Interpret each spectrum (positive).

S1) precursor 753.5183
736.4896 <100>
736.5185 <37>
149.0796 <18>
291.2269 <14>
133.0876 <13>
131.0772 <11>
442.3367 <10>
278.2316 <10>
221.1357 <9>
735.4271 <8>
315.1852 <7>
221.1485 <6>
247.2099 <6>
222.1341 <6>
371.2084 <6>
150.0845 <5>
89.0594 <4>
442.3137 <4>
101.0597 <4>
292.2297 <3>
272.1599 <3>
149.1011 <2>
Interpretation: Best ion formula, uncertain: C38H74NO13+. What was isolated is the M+1 isotope of that ion. RT = 30.5 min

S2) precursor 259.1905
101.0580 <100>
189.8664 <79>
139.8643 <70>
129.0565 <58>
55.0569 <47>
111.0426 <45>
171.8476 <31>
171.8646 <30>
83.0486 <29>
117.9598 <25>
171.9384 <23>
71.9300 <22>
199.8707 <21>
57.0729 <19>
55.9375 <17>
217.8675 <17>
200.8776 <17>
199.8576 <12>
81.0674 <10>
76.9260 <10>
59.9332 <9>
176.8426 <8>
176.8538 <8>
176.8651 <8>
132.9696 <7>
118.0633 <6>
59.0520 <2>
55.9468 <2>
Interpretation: C14H27O4+; most likely C14H26O4 as [M+H]+. No structure assigned. Much of the strong signal is not assigned to this ion. RT = 30.6 min

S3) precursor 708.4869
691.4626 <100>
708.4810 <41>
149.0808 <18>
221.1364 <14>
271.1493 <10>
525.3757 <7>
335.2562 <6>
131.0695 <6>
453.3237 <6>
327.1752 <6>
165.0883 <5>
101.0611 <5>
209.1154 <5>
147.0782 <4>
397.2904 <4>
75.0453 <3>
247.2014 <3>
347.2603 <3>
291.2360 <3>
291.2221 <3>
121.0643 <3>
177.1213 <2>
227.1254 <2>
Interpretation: C36H70NO12+; most likely C36H66O12 as [M+NH4]+. No structure assigned. RT = 30.4 min

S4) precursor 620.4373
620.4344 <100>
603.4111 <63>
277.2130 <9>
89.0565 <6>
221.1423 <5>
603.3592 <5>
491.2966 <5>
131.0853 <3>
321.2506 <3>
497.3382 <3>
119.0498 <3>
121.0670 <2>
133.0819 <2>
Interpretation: Tentatively CCCCCCCCc1ccc(OCCOCCOCCOCCOCCOCCOCCOCCOCCO)cc1 (C32H58O10, [M+NH4]+). This scan alone may not settle the call. RT = 30.6 min.
Structure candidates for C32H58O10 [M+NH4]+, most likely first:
  CCCCCCCCc1ccc(OCCOCCOCCOCCOCCOCCOCCOCCOCCO)cc1 (0.62)
  not listed (0.38)

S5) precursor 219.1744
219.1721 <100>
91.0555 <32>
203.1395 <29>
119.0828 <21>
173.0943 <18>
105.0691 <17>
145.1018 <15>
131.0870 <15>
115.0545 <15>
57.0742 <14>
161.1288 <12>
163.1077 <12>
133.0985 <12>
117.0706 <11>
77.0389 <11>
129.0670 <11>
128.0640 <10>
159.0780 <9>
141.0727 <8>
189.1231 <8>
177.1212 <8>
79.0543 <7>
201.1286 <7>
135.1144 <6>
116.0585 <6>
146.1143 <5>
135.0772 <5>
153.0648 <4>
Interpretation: Fragments with one fitting formula: 145.1018 C11H13+, 117.0706 C9H9+, 91.0555 C7H7+. RT = 30.7 min

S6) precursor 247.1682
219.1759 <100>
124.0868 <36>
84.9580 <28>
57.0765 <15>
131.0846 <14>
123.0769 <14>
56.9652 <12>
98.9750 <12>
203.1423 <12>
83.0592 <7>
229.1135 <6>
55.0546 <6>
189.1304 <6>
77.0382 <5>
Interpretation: Best ion formula, uncertain: C16H23O2+. RT = 30.9 min

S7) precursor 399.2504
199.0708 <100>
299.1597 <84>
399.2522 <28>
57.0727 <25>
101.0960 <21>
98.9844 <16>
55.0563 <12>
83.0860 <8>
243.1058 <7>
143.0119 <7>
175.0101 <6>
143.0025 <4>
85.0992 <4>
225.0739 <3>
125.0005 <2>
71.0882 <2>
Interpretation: Ion formula C18H40O7P+; adduct and structure open. This scan alone may not settle the call. RT = 30.6 min

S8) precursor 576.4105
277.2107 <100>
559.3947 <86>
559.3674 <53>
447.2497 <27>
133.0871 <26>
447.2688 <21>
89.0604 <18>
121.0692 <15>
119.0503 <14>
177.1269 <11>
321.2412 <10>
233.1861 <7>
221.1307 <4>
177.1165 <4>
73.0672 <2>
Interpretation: Ion formula C30H58NO9+; adduct and structure open. This scan alone may not settle the call. RT = 30.6 min

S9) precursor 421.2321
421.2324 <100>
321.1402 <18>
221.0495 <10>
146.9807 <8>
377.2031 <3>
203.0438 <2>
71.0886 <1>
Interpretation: Ion formula C18H39NaO7P+; adduct and structure open. This scan alone may not settle the call. RT = 30.6 min

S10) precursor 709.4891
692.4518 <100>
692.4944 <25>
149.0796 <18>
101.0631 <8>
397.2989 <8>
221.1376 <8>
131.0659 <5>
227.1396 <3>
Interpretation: Best ion formula, uncertain: C36H70NO12+. What was isolated is the M+1 isotope of that ion. RT = 30.5 min

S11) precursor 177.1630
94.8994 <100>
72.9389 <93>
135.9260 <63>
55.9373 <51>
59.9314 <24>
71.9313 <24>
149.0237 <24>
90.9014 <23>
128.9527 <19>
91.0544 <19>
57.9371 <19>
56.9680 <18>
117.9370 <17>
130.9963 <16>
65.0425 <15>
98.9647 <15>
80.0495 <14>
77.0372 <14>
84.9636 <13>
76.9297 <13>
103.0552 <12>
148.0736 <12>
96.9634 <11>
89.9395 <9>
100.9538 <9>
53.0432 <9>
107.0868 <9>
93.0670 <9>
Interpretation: Best ion formula, uncertain: C13H21+. This ion alone may not settle the call. Much of the strong signal is not assigned to this ion. RT = 30.6 min

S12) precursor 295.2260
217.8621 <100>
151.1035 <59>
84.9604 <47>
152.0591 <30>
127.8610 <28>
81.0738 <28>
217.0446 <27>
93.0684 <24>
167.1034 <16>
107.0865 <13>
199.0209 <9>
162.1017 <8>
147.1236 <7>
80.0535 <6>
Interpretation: Best ion formula, uncertain: C18H31O3+. Much of the strong signal is not assigned to this ion. RT = 30.5 min

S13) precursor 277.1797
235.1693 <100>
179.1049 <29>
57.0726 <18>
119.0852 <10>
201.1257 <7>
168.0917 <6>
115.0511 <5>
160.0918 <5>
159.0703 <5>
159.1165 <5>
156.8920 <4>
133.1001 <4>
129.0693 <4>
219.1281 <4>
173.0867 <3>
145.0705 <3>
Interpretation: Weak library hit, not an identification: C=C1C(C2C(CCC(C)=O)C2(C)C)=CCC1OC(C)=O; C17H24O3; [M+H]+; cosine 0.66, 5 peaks. Tentative formulas, best first: C17H25O3+ 0.44. Neutral losses: C2H2O to 235.1693. Fragments with one fitting formula: 119.0852 C9H11+. RT = 30.5 min

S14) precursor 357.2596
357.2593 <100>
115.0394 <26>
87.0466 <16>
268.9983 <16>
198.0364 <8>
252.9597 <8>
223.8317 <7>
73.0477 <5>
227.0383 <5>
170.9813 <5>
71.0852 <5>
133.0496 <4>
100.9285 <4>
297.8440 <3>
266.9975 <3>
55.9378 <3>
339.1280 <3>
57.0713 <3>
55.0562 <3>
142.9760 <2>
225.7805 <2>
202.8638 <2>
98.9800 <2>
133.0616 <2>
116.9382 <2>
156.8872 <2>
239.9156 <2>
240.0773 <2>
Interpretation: Fragments with one fitting formula: 115.0394 C5H7O3+, 71.0852 C5H11+. RT = 30.2 min

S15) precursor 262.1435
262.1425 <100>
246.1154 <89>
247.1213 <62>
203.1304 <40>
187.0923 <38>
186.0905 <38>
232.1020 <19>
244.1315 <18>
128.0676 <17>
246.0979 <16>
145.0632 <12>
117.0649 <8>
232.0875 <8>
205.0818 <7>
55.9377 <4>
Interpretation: Best ion formula, uncertain: C15H20NO3+. RT = 30.5 min

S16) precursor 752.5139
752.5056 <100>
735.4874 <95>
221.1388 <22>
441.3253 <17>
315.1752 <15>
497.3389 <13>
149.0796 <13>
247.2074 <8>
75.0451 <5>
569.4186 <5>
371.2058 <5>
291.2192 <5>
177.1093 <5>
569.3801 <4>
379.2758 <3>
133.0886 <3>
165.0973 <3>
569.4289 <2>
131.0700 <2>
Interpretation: Neutral losses: NH3 to 735.4874. Fragments with one fitting formula: 75.0451 C3H7O2+. RT = 30.5 min

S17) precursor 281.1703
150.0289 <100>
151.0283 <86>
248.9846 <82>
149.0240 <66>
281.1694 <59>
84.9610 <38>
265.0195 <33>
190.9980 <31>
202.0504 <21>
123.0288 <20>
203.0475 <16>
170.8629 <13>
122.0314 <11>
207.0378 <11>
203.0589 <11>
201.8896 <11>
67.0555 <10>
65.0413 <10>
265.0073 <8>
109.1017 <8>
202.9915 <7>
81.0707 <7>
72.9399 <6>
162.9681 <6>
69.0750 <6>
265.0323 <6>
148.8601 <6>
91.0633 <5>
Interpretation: Fragments with one fitting formula: 109.1017 C8H13+, 81.0707 C6H9+. RT = 30.6 min

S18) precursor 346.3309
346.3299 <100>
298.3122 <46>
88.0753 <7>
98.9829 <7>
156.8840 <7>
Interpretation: Best ion formula, uncertain: C20H44NO3+. RT = 30.5 min

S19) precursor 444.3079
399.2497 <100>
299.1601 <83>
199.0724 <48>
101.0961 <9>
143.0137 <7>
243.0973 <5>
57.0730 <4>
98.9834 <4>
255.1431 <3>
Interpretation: C20H47NO7P+; most likely C20H43O7P as [M+NH4]+. No structure assigned. RT = 30.6 min.
Structure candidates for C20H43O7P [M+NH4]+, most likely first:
  CCCCCCOCCOP(=O)(OCCOCCCC)OCCOCCCC (in silico) (0.10)
  not listed (0.90)

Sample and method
Source given for the study: vinegar
MS platform: Agilent 5977B,  TripleTOF5600
Run details: material: commercial vinegar
Data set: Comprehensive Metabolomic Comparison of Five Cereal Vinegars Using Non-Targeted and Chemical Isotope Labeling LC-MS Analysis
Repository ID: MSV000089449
